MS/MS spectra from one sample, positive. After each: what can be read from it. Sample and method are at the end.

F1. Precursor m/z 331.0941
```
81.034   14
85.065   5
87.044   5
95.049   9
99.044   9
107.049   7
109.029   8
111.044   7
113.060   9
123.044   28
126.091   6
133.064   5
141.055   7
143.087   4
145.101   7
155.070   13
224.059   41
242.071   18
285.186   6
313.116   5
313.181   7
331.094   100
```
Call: [M+Na]+ of C19H16O4, probably Bisdemethoxycurcumin, O=C(C=Cc1ccc(O)cc1)CC(=O)C=Cc1ccc(O)cc1. Class: Diarylheptanoids. This ion alone may not settle the call. Confidence 0.86. Eluted at 225 s.
Peak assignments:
- 81.034: C5H5O+
- 85.065: C5H9O+
- 87.044: C4H7O2+
- 95.049: C6H7O+
- 99.044: C5H7O2+
- 107.049: C7H7O+
- 109.029: C6H5O2+
- 111.044: C6H7O2+
- 113.060: C6H9O2+
- 123.044: C7H7O2+
- 133.064: C9H9O+
- 141.055: C7H9O3+
- 145.101: C11H13+
- 155.070: C8H11O3+
- 242.071: C16H11NaO+•
- 331.094: C19H16NaO4+ precursor

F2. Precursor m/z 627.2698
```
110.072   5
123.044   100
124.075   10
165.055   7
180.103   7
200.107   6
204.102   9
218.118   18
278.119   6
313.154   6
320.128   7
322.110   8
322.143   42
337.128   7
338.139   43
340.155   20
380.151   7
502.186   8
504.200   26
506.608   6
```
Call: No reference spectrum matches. No formula scored well. Low-mass fragments fit 124.075 C7H10NO+, 123.044 C7H7O2+. Eluted at 233 s.

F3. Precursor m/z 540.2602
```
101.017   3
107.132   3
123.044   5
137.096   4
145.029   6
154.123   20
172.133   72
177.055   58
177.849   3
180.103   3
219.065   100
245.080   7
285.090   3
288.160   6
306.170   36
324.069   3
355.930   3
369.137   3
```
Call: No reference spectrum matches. No formula scored well. Low-mass fragments fit 172.133 C9H18NO2+, 154.123 C9H16NO+, 123.044 C7H7O2+. Eluted at 229 s.

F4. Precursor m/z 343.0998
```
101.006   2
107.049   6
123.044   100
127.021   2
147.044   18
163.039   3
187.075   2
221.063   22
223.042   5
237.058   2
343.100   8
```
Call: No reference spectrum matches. Ranked ion formulas (unconfirmed): C19H19O4S+, score 0.64; C13H20NaO9+, score 0.36. If right, neutral C19H18O4S, [M+H]+. Under C19H19O4S+: assigned ions: 223.042 C11H11O3S+, 221.063 C12H13O2S+, 147.044 C9H7O2+, 123.044 C7H7O2+, 107.049 C7H7O+. Eluted at 222 s.

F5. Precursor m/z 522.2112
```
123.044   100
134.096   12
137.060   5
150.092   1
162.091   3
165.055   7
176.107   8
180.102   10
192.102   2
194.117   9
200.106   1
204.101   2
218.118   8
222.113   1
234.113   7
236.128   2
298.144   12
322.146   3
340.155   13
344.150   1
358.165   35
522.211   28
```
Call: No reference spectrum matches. Ranked ion formulas (unconfirmed): C29H32NO8+, score 0.72; C21H36N3O10S+, score 0.09. Under C29H32NO8+: fragment formulas: 358.165 C20H24NO5+, 340.155 C20H22NO4+, 298.144 C18H20NO3+, 234.113 C13H16NO3+, 218.118 C13H16NO2+, 194.117 C11H16NO2+, 180.102 C10H14NO2+, 176.107 C11H14NO+, 165.055 C9H9O3+, 137.060 C8H9O2+, 134.096 C9H12N+, 123.044 C7H7O2+. Eluted at 229 s.

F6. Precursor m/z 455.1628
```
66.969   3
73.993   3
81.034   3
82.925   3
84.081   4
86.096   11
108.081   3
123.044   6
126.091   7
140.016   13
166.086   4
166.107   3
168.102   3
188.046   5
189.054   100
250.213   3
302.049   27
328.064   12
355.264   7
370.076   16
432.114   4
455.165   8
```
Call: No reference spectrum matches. Ranked ion formulas (unconfirmed): C24H27N2O5S+, score 0.71; C18H28N2NaO10+, score 0.25. If right, neutral C24H26N2O5S, [M+H]+. Under C24H27N2O5S+: fragments: 328.064 C17H14NO4S+, 302.049 C15H12NO4S+, 189.054 C11H9O3+, 140.016 C6H6NOS+, 126.091 C7H12NO+, 123.044 C7H7O2+, 86.096 C5H12N+. Eluted at 217 s.

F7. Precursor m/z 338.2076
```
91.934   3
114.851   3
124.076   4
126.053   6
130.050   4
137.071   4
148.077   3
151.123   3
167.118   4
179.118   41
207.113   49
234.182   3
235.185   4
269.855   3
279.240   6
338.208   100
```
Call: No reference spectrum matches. Ranked ion formulas (unconfirmed): C17H28N3O4+, score 0.54. If right, neutral C17H27N3O4, [M+H]+. Under C17H28N3O4+: assigned ions: 234.182 C10H24N3O3+, 207.113 C11H15N2O2+, 179.118 C10H15N2O+, 167.118 C9H15N2O+, 151.123 C9H15N2+, 137.071 C7H9N2O+, 130.050 C5H8NO3+, 124.076 C7H10NO+. Eluted at 222 s.

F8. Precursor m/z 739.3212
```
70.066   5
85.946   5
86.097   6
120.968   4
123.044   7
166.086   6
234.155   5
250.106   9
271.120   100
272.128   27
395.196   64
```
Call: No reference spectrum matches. No formula scored well. Low-mass fragments fit 123.044 C7H7O2+, 86.097 C5H12N+, 70.066 C4H8N+. Eluted at 227 s.

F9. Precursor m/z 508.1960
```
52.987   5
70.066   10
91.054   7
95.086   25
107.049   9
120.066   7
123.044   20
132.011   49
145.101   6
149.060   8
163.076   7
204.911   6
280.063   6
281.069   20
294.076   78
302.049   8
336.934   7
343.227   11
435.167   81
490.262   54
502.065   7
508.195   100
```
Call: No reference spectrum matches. No formula scored well. Low-mass fragments fit 145.101 C11H13+, 123.044 C7H7O2+, 120.066 C4H10NO3+, 107.049 C7H7O+, 95.086 C7H11+, 91.054 C7H7+, 70.066 C4H8N+. Eluted at 223 s.

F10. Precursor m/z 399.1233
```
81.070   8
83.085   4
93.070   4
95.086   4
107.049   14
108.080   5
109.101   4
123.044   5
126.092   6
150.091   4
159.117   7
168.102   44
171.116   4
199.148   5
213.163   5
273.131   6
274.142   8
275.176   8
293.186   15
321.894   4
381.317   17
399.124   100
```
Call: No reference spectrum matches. No formula scored well. Low-mass fragments fit 171.116 C13H15+, 159.117 C12H15+, 150.091 C9H12NO+, 126.092 C7H12NO+, 123.044 C7H7O2+, 109.101 C8H13+, 108.080 C7H10N+, 107.049 C7H7O+, 95.086 C7H11+, 93.070 C7H9+, 83.085 C6H11+, 81.070 C6H9+. Eluted at 230 s.

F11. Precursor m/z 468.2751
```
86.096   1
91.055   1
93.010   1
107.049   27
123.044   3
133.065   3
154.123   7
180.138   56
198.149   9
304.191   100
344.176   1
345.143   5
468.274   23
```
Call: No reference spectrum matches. Ranked ion formulas (unconfirmed): C28H38NO5+, score 0.55. Under C28H38NO5+: fragment formulas: 304.191 C18H26NO3+, 198.149 C11H20NO2+, 180.138 C11H18NO+, 154.123 C9H16NO+, 107.049 C7H7O+. Eluted at 213 s.

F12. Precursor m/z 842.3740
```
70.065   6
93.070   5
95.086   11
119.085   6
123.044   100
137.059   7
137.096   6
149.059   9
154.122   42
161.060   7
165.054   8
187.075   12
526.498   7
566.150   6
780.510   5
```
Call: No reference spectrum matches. No formula scored well. Low-mass fragments fit 154.122 C9H16NO+, 137.096 C9H13O+, 123.044 C7H7O2+, 119.085 C9H11+, 95.086 C7H11+, 93.070 C7H9+, 70.065 C4H8N+. Eluted at 230 s.

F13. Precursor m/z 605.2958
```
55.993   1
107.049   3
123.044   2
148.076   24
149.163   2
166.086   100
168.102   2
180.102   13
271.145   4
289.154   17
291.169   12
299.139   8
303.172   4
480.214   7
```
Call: C33H41N4O7+; most likely C33H40N4O7 as [M+H]+. No structure assigned. Class: Tetrapyrroles and derivatives. Confidence 0.86. Eluted at 231 s.
Peak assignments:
- 148.076: C9H10NO+
- 166.086: C9H12NO2+
- 180.102: C10H14NO2+
- 289.154: C16H21N2O3+
- 299.139: C17H19N2O3+
- 480.214: C26H30N3O6+

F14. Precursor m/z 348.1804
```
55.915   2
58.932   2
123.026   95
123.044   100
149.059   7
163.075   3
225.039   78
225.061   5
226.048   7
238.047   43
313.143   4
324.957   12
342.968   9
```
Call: [M+NH4]+ of C19H22O5; a weak lead is 1,7-bis(3,4-dihydroxyphenyl)heptan-3-one, O=C(CCCCc1ccc(O)c(O)c1)CCc1ccc(O)c(O)c1 or something close to it. Much of the strong signal is not assigned to this ion. Eluted at 219 s.

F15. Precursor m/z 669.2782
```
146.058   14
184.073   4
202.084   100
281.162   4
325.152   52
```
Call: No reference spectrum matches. Ranked ion formulas (unconfirmed): C36H42N2NaO9+, score 0.28. Eluted at 227 s.

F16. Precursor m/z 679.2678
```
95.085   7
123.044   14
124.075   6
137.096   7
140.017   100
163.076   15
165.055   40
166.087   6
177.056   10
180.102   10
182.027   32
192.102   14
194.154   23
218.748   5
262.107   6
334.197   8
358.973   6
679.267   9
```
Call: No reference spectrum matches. Ranked ion formulas (unconfirmed): C36H43N2O9S+, score 0.09. Low-mass fragments fit 166.087 C9H12NO2+, 137.096 C9H13O+, 123.044 C7H7O2+, 95.085 C7H11+. Eluted at 233 s.

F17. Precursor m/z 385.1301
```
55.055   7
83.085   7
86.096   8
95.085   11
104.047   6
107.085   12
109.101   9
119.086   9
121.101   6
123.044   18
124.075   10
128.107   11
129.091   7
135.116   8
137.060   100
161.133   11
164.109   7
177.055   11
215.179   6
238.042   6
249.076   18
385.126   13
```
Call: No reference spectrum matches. No formula scored well. Low-mass fragments fit 161.133 C12H17+, 135.116 C10H15+, 129.091 C7H13O2+, 128.107 C7H14NO+, 124.075 C7H10NO+, 123.044 C7H7O2+, 121.101 C9H13+, 119.086 C9H11+, 109.101 C8H13+, 107.085 C8H11+, 95.085 C7H11+, 86.096 C5H12N+, 83.085 C6H11+, 55.055 C4H7+. Eluted at 216 s.

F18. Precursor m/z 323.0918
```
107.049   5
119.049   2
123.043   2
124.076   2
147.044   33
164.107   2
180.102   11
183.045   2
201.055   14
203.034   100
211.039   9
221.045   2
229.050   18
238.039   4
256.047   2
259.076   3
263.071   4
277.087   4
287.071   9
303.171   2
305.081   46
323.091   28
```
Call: C19H15O5+; most likely C19H14O5 as [M+H]+. No structure assigned. Confidence 0.86. Eluted at 214 s.
Peak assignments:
- 107.049: C7H7O+
- 147.044: C9H7O2+
- 201.055: C12H9O3+
- 203.034: C11H7O4+
- 211.039: C13H7O3+
- 229.050: C13H9O4+ (loss of C6H6O)
- 277.087: C18H13O3+ (loss of CH2O2)
- 287.071: C19H11O3+ (loss of 2 H2O)
- 305.081: C19H13O4+ (loss of H2O)
- 323.091: C19H15O5+ precursor

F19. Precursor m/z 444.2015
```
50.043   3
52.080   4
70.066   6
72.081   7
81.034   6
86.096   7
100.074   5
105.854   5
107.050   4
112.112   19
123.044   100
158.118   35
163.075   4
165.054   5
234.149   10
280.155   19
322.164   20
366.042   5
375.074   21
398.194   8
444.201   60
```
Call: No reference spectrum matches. No formula scored well. Low-mass fragments fit 158.118 C8H16NO2+, 123.044 C7H7O2+, 112.112 C7H14N+, 86.096 C5H12N+, 81.034 C5H5O+, 72.081 C4H10N+, 70.066 C4H8N+. Eluted at 216 s.

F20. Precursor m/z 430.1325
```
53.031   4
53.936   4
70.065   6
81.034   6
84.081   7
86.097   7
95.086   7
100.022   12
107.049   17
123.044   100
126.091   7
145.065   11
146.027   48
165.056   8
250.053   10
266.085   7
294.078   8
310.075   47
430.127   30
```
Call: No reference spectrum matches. Ranked ion formulas (unconfirmed): C22H24NO6S+, score 0.09. Low-mass fragments fit 126.091 C7H12NO+, 123.044 C7H7O2+, 107.049 C7H7O+, 95.086 C7H11+, 86.097 C5H12N+, 84.081 C5H10N+, 81.034 C5H5O+, 70.065 C4H8N+. Eluted at 214 s.

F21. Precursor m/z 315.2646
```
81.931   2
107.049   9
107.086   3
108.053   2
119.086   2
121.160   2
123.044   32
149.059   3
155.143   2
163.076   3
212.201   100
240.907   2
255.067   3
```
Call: Tentative composition C17H35N2O3+. This ion alone may not settle the call. Confidence 0.66. Eluted at 223 s.
Peak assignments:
- 107.049: C7H7O+
- 123.044: C7H7O2+
- 212.201: C13H26NO+

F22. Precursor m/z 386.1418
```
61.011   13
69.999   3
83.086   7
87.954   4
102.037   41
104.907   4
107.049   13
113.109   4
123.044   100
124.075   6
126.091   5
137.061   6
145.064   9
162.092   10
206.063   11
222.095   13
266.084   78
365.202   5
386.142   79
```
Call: C21H24NO4S+; most likely C21H23NO4S as [M+H]+. No structure assigned. Confidence 0.71. Eluted at 225 s.
Peak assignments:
- 61.011: C2H5S+
- 83.086: C6H11+
- 102.037: C4H8NS+
- 107.049: C7H7O+
- 123.044: C7H7O2+
- 124.075: C7H10NO+
- 126.091: C7H12NO+
- 137.061: C8H9O2+
- 145.064: C10H9O+
- 162.092: C10H12NO+
- 206.063: C11H12NOS+
- 222.095: C12H16NOS+
- 266.084: C13H16NO3S+
- 386.142: C21H24NO4S+ precursor

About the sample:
Sample origin: Homo sapiens
Acquired on: Q Exactive
Study design: Pilot metabolomics of people with rheumatoid arthritis on a diet intervention. Feces, blood plasma and blood serum were sampled before (day -14), at start (day 0) and after (day +14) the diet.
Material: feces
Time: day 0 of diet
Clinical group: rheumatoid arthritis
Treatment: Rox diet
Data set: Pilot Data - Human Rheumatoid arthritis
Repository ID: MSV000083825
